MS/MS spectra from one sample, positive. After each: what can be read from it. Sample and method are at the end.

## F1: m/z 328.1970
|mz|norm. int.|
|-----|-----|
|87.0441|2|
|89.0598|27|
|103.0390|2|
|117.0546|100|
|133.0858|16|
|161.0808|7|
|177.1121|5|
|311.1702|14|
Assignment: Likely COC(=O)COCCOCCOCCOCCOCCO (C13H26O8, [M+NH4]+). Likely class: Carboxylic acids and derivatives. Retention time: 3.8 min.
Structure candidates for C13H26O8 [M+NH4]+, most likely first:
  COC(=O)COCCOCCOCCOCCOCCO 73%
  not listed 27%
Assigned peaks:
  89.0598 C4H9O2+ from *CCOCCO
  117.0546 C5H9O3+
  133.0858 C6H13O3+ from *CCOCCOCCO
  161.0808 C7H13O4+ (C6H17NO4 lost)
  177.1121 C8H17O4+ from *CCOCCOCCOCCO
  311.1702 C13H27O8+ (NH3 lost)

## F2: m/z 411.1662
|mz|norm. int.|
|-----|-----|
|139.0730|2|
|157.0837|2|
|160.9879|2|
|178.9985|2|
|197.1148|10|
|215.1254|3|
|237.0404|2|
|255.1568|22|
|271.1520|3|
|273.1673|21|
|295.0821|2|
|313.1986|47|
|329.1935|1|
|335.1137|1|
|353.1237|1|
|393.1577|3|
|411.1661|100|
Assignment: Tentative composition C15H32NaO9S+. Retention time: 3.8 min.
Assigned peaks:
  157.0837 C6H14NaO3+
  178.9985 C3H8NaO5S+
  197.1148 C9H18NaO3+
  215.1254 C9H20NaO4+ (C6H12O5S lost)
  237.0404 C6H14NaO6S+ (C9H18O3 lost)
  255.1568 C12H24NaO4+ (C3H8O5S lost)
  271.1520 C12H24NaO5+ (C3H8O4S lost)
  273.1673 C12H26NaO5+ (C3H6O4S lost)
  313.1986 C15H30NaO5+ (H2O4S lost)
  411.1661 C15H32NaO9S+ precursor

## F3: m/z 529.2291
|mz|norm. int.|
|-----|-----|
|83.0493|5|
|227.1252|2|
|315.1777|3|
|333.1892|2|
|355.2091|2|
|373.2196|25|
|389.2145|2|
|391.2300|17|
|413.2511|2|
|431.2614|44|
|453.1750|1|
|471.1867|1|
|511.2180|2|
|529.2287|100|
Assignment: Tentative composition C20H42NaO12S+. This ion alone may not settle the call. Retention time: 4.1 min.
Assigned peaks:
  83.0493 C5H7O+
  315.1777 C14H28NaO6+
  333.1892 C14H30NaO7+ (C6H12O5S lost)
  373.2196 C17H34NaO7+ (C3H8O5S lost)
  389.2145 C17H34NaO8+ (C3H8O4S lost)
  391.2300 C17H36NaO8+ (C3H6O4S lost)
  431.2614 C20H40NaO8+ (H2O4S lost)
  511.2180 C20H40NaO11S+ (H2O lost)
  529.2287 C20H42NaO12S+ precursor

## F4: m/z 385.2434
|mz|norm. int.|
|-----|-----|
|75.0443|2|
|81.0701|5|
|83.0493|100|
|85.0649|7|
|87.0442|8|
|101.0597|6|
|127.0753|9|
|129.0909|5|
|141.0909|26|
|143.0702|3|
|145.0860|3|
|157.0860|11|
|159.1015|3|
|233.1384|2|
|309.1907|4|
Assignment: Likely formula C17H36O9 ([M+H]+, ion C17H37O9+). Retention time: 3.9 min.
Assigned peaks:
  81.0701 C6H9+
  83.0493 C5H7O+
  85.0649 C5H9O+
  87.0442 C4H7O2+
  101.0597 C5H9O2+
  127.0753 C7H11O2+
  129.0909 C7H13O2+
  141.0909 C8H13O2+
  157.0860 C8H13O3+

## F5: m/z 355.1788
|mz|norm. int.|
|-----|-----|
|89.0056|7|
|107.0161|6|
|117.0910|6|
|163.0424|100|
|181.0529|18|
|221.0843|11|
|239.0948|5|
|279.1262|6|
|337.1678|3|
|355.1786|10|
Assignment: Ranked ion formulas (unconfirmed): C15H31O7S+ (100% of fragment height); C17H28N2O4P+ (85% of fragment height). The first would be C15H30O7S as [M+H]+. Under C15H31O7S+: main product ions: 279.1262 C12H23O5S+, 239.0948 C9H19O5S+, 221.0843 C9H17O4S+, 181.0529 C6H13O4S+, 163.0424 C6H11O3S+, 117.0910 C6H13O2+, 107.0161 C3H7O2S+, 89.0056 C3H5OS+. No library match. Retention time: 3.9 min.

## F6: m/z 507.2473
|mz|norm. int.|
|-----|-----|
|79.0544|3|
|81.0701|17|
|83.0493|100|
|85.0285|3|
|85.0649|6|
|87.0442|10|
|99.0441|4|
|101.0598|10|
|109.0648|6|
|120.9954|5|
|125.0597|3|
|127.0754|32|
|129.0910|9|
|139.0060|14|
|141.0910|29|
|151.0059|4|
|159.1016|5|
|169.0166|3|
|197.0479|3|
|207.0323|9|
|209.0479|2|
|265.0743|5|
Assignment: Tentative composition C20H43O12S+. This ion alone may not settle the call. Retention time: 4.1 min.
Assigned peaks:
  81.0701 C6H9+
  83.0493 C5H7O+
  85.0649 C5H9O+
  87.0442 C4H7O2+
  99.0441 C5H7O2+
  101.0598 C5H9O2+
  109.0648 C7H9O+
  120.9954 C3H5O3S+
  127.0754 C7H11O2+
  129.0910 C7H13O2+
  139.0060 C3H7O4S+
  141.0910 C8H13O2+
  151.0059 C4H7O4S+
  159.1016 C8H15O3+
  207.0323 C7H11O5S+
  265.0743 C10H17O6S+

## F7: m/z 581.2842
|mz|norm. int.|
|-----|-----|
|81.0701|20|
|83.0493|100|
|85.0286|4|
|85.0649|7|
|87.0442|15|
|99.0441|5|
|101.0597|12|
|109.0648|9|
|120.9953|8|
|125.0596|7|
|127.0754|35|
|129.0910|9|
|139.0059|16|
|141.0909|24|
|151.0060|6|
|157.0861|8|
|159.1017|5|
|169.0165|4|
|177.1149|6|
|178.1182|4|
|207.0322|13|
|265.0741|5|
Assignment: Small ions: 157.0861 C8H13O3+, 141.0909 C8H13O2+, 129.0910 C7H13O2+, 127.0754 C7H11O2+, 125.0596 C7H9O2+, 109.0648 C7H9O+, 101.0597 C5H9O2+, 99.0441 C5H7O2+, 87.0442 C4H7O2+, 85.0649 C5H9O+, 83.0493 C5H7O+, 81.0701 C6H9+. Ranked ion formulas (unconfirmed): C23H49O14S+ (96% of fragment height). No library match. Retention time: 4.1 min.

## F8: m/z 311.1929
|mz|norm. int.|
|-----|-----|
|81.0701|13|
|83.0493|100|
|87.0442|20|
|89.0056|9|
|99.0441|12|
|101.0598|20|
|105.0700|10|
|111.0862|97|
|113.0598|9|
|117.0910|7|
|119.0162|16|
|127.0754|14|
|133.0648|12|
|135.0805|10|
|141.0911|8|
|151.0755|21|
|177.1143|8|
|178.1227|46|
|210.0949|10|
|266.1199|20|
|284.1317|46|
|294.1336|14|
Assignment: Small ions: 141.0911 C8H13O2+, 127.0754 C7H11O2+, 117.0910 C6H13O2+, 113.0598 C6H9O2+, 105.0700 C8H9+, 101.0598 C5H9O2+, 99.0441 C5H7O2+, 87.0442 C4H7O2+, 83.0493 C5H7O+, 81.0701 C6H9+. Formula: undetermined. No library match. Retention time: 3.8 min.

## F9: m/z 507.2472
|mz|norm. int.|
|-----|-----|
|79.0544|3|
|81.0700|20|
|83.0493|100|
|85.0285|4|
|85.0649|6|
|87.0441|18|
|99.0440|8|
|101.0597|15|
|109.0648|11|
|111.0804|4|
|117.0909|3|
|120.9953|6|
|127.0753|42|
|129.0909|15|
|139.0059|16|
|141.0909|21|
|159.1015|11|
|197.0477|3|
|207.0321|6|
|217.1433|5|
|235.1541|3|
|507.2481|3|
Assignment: Tentative composition C20H43O12S+. This ion alone may not settle the call. Retention time: 4.2 min.
Assigned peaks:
  81.0700 C6H9+
  83.0493 C5H7O+
  85.0649 C5H9O+
  87.0441 C4H7O2+
  99.0440 C5H7O2+
  101.0597 C5H9O2+
  109.0648 C7H9O+
  120.9953 C3H5O3S+
  127.0753 C7H11O2+
  129.0909 C7H13O2+
  139.0059 C3H7O4S+
  141.0909 C8H13O2+
  159.1015 C8H15O3+
  207.0321 C7H11O5S+
  217.1433 C11H21O4+
  507.2481 C20H43O12S+ precursor

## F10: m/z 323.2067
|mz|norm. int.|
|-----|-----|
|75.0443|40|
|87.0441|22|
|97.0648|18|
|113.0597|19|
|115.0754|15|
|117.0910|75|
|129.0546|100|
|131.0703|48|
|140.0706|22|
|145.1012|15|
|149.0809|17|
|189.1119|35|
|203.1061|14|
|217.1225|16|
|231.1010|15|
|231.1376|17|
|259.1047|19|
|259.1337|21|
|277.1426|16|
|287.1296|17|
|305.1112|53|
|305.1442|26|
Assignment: Small ions: 149.0809 C6H13O4+, 140.0706 C7H10NO2+, 131.0703 C6H11O3+, 117.0910 C6H13O2+, 115.0754 C6H11O2+, 113.0597 C6H9O2+, 97.0648 C6H9O+, 87.0441 C4H7O2+, 75.0443 C3H7O2+. Formula: undetermined. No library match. Retention time: 4.3 min.

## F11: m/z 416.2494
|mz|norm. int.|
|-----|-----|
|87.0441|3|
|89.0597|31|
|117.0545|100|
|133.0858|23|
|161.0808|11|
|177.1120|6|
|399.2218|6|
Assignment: [M+NH4]+ of C17H34O10; a weak lead is COC(=O)COCCOCCOCCOCCOCCOCCOCCO or something close to it. Retention time: 4.4 min.
Structure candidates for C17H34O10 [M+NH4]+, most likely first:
  COC(=O)COCCOCCOCCOCCOCCOCCOCCO 38%
  not listed 62%
Assigned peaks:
  89.0597 C4H9O2+
  117.0545 C5H9O3+
  133.0858 C6H13O3+
  161.0808 C7H13O4+
  177.1120 C8H17O4+
  399.2218 C17H35O10+ (NH3 lost)

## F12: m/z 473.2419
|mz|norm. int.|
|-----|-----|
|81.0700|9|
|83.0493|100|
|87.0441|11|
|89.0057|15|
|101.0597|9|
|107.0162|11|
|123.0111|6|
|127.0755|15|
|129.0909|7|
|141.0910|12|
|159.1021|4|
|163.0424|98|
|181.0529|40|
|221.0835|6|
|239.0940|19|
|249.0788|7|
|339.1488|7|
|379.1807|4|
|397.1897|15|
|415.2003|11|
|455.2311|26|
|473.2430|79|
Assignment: Losses from the precursor: H2O to 455.2311. Ranked ion formulas (unconfirmed): C20H41O10S+ (94% of fragment height); C21H37N4O6S+ (97% of fragment height). The first would be C20H40O10S as [M+H]+. Under C20H41O10S+: fragment formulas: 455.2311 C20H39O9S+, 415.2003 C17H35O9S+, 397.1897 C17H33O8S+, 249.0788 C10H17O5S+, 239.0940 C9H19O5S+, 221.0835 C9H17O4S+, 181.0529 C6H13O4S+, 163.0424 C6H11O3S+, 159.1021 C8H15O3+, 141.0910 C8H13O2+, 129.0909 C7H13O2+, 127.0755 C7H11O2+, 123.0111 C3H7O3S+, 107.0162 C3H7O2S+, 101.0597 C5H9O2+, 89.0057 C3H5OS+, 87.0441 C4H7O2+, 83.0493 C5H7O+, 81.0700 C6H9+. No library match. Retention time: 4.1 min.

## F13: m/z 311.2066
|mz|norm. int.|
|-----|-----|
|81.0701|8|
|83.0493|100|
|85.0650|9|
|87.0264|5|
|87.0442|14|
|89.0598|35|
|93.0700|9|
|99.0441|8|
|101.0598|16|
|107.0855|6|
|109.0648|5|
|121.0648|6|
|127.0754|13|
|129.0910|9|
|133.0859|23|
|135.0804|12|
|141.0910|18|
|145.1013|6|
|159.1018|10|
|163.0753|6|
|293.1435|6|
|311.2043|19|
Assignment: Likely formula C14H30O7 ([M+H]+, ion C14H31O7+). This scan alone may not settle the call. Retention time: 4.1 min.
Assigned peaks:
  81.0701 C6H9+
  83.0493 C5H7O+
  85.0650 C5H9O+
  87.0442 C4H7O2+
  89.0598 C4H9O2+
  93.0700 C7H9+
  99.0441 C5H7O2+
  101.0598 C5H9O2+
  107.0855 C8H11+
  109.0648 C7H9O+
  121.0648 C8H9O+ (C6H22O6 lost)
  127.0754 C7H11O2+ (C7H20O5 lost)
  129.0910 C7H13O2+ (C7H18O5 lost)
  133.0859 C6H13O3+ (C8H18O4 lost)
  135.0804 C9H11O+ (C5H20O6 lost)
  141.0910 C8H13O2+ (C6H18O5 lost)
  145.1013 C11H13+ (C3H18O7 lost)
  159.1018 C8H15O3+ (C6H16O4 lost)
  163.0753 C10H11O2+ (C4H20O5 lost)
  311.2043 C14H31O7+ precursor

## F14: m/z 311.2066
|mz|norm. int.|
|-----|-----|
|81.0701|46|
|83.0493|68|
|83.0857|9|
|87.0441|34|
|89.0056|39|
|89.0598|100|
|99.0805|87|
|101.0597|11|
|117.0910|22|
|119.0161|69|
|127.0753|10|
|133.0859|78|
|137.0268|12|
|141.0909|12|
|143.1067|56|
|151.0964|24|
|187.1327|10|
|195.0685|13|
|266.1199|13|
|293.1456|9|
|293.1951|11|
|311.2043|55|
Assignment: Losses from the precursor: H2O to 293.1951. Ranked ion formulas (unconfirmed): C14H31O7+ (74% of fragment height). The first would be C14H30O7 as [M+H]+. Under C14H31O7+: assigned ions: 293.1951 C14H29O6+, 151.0964 C6H15O4+, 143.1067 C8H15O2+, 141.0909 C8H13O2+, 133.0859 C6H13O3+, 127.0753 C7H11O2+, 117.0910 C6H13O2+, 101.0597 C5H9O2+, 99.0805 C6H11O+, 89.0598 C4H9O2+, 87.0441 C4H7O2+, 83.0857 C6H11+, 83.0493 C5H7O+, 81.0701 C6H9+. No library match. Retention time: 4.2 min.

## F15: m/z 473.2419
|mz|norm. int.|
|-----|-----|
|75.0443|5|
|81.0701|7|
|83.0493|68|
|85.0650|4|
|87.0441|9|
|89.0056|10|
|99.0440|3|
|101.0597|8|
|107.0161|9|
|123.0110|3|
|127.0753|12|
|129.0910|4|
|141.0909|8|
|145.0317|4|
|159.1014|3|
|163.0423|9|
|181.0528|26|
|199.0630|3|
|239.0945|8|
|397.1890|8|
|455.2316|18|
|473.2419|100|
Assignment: Losses from the precursor: H2O to 455.2316. Small ions: 141.0909 C8H13O2+, 129.0910 C7H13O2+, 127.0753 C7H11O2+, 101.0597 C5H9O2+, 87.0441 C4H7O2+, 85.0650 C5H9O+, 83.0493 C5H7O+, 81.0701 C6H9+, 75.0443 C3H7O2+. Ranked ion formulas (unconfirmed): C20H41O10S+ (100% of fragment height). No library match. Retention time: 4.4 min.

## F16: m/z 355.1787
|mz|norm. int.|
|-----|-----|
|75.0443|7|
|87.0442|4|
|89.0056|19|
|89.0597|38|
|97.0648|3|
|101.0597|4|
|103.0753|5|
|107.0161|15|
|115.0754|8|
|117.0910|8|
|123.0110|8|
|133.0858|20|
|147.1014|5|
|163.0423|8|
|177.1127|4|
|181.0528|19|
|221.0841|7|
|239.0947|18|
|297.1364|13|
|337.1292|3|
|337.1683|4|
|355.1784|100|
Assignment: Losses from the precursor: H2O to 337.1683. Small ions: 147.1014 C7H15O3+, 133.0858 C6H13O3+, 117.0910 C6H13O2+, 115.0754 C6H11O2+, 103.0753 C5H11O2+, 101.0597 C5H9O2+, 97.0648 C6H9O+, 89.0597 C4H9O2+, 87.0442 C4H7O2+, 75.0443 C3H7O2+. Possible markers: 133.0858 (polyethylene glycol unit), 89.0597 (polyethylene glycol unit). Ranked ion formulas (unconfirmed): C15H31O7S+ (97% of fragment height). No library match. Retention time: 4.3 min.

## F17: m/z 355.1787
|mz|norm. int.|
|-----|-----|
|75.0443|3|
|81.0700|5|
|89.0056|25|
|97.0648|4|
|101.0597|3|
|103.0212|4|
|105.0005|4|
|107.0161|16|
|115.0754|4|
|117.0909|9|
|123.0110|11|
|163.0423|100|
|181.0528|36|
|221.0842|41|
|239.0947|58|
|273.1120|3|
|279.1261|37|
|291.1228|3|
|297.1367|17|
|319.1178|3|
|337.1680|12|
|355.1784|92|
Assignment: Losses from the precursor: H2O to 337.1680. Ranked ion formulas (unconfirmed): C15H31O7S+ (95% of fragment height); C17H28N2O4P+ (81% of fragment height). The first would be C15H30O7S as [M+H]+. Under C15H31O7S+: peaks explained: 337.1680 C15H29O6S+, 297.1367 C12H25O6S+, 279.1261 C12H23O5S+, 239.0947 C9H19O5S+, 221.0842 C9H17O4S+, 181.0528 C6H13O4S+, 163.0423 C6H11O3S+, 123.0110 C3H7O3S+, 117.0909 C6H13O2+, 107.0161 C3H7O2S+, 105.0005 C3H5O2S+, 89.0056 C3H5OS+, 81.0700 C6H9+. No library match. Retention time: 4.1 min.

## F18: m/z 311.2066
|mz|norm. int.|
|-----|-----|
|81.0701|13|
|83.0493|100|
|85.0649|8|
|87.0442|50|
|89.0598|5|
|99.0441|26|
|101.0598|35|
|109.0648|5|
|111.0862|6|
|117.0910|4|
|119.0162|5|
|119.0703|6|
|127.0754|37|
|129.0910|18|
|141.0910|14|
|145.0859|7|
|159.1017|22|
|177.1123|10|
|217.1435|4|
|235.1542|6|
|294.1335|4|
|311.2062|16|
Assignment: Likely formula C14H30O7 ([M+H]+, ion C14H31O7+). This scan alone may not settle the call. Retention time: 3.9 min.
Structure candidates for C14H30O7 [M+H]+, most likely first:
  CCC(CO)(CO)COCCOCCOCCOCCO 13%
  not listed 87%
Assigned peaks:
  81.0701 C6H9+
  83.0493 C5H7O+
  85.0649 C5H9O+
  87.0442 C4H7O2+
  89.0598 C4H9O2+
  99.0441 C5H7O2+
  101.0598 C5H9O2+
  109.0648 C7H9O+
  119.0703 C5H11O3+ (C9H20O4 lost)
  127.0754 C7H11O2+ (C7H20O5 lost)
  129.0910 C7H13O2+ (C7H18O5 lost)
  141.0910 C8H13O2+ (C6H18O5 lost)
  145.0859 C7H13O3+ (C7H18O4 lost)
  159.1017 C8H15O3+ (C6H16O4 lost)
  177.1123 C8H17O4+ (C6H14O3 lost)
  217.1435 C11H21O4+ (C3H10O3 lost)
  235.1542 C11H23O5+ (C3H8O2 lost)
  311.2062 C14H31O7+ precursor

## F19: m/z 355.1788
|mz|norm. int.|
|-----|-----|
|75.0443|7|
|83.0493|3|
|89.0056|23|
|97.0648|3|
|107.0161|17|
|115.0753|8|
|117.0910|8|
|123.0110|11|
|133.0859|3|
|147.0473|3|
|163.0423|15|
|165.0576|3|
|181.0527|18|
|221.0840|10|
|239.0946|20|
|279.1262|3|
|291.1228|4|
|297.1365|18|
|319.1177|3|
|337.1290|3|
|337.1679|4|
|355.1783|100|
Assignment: Losses from the precursor: H2O to 337.1679. Ranked ion formulas (unconfirmed): C15H31O7S+ (94% of fragment height). The first would be C15H30O7S as [M+H]+. Under C15H31O7S+: fragment formulas: 337.1679 C15H29O6S+, 297.1365 C12H25O6S+, 279.1262 C12H23O5S+, 239.0946 C9H19O5S+, 221.0840 C9H17O4S+, 181.0527 C6H13O4S+, 165.0576 C6H13O3S+, 163.0423 C6H11O3S+, 147.0473 C6H11O2S+, 133.0859 C6H13O3+, 123.0110 C3H7O3S+, 117.0910 C6H13O2+, 115.0753 C6H11O2+, 107.0161 C3H7O2S+, 97.0648 C6H9O+, 89.0056 C3H5OS+, 83.0493 C5H7O+, 75.0443 C3H7O2+. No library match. Retention time: 4.2 min.

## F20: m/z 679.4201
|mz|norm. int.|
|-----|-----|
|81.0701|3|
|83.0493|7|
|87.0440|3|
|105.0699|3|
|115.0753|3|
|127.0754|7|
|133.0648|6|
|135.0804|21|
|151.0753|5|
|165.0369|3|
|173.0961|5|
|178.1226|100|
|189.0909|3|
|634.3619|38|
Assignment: Losses from the precursor: C2H7N to 634.3619. Small ions: 135.0804 C9H11O+, 127.0754 C7H11O2+, 83.0493 C5H7O+. Formula: undetermined. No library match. Retention time: 4.4 min.

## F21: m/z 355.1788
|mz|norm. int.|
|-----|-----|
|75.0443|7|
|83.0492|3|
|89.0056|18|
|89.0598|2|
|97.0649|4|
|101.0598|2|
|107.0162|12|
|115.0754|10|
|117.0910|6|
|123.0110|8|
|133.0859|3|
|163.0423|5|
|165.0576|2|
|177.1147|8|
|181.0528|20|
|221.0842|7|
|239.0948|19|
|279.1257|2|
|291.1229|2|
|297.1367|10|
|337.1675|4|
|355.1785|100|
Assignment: Losses from the precursor: H2O to 337.1675. Ranked ion formulas (unconfirmed): C15H31O7S+ (92% of fragment height). The first would be C15H30O7S as [M+H]+. Under C15H31O7S+: assigned ions: 337.1675 C15H29O6S+, 297.1367 C12H25O6S+, 279.1257 C12H23O5S+, 239.0948 C9H19O5S+, 221.0842 C9H17O4S+, 181.0528 C6H13O4S+, 165.0576 C6H13O3S+, 163.0423 C6H11O3S+, 133.0859 C6H13O3+, 123.0110 C3H7O3S+, 117.0910 C6H13O2+, 115.0754 C6H11O2+, 107.0162 C3H7O2S+, 101.0598 C5H9O2+, 97.0649 C6H9O+, 89.0598 C4H9O2+, 89.0056 C3H5OS+, 83.0492 C5H7O+, 75.0443 C3H7O2+. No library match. Retention time: 4.4 min.

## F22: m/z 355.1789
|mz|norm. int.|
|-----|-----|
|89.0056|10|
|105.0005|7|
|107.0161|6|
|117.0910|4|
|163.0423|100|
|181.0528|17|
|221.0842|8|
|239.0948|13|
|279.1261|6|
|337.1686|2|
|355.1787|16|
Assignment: Ranked ion formulas (unconfirmed): C15H31O7S+ (100% of fragment height); C17H28N2O4P+ (74% of fragment height). The first would be C15H30O7S as [M+H]+. Under C15H31O7S+: fragments: 279.1261 C12H23O5S+, 239.0948 C9H19O5S+, 221.0842 C9H17O4S+, 181.0528 C6H13O4S+, 163.0423 C6H11O3S+, 117.0910 C6H13O2+, 107.0161 C3H7O2S+, 105.0005 C3H5O2S+, 89.0056 C3H5OS+. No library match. Retention time: 3.8 min.

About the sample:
Source given for the study: environmental samples
Mass spectrometer: Q Exactive
Preparation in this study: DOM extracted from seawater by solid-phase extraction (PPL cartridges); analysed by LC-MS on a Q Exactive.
Extract: solid-phase extraction (PPL)
Setting: coral reef
Material: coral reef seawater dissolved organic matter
Method: Q Exactive LC-MS
Study: DOM - Curacao Coral Reef
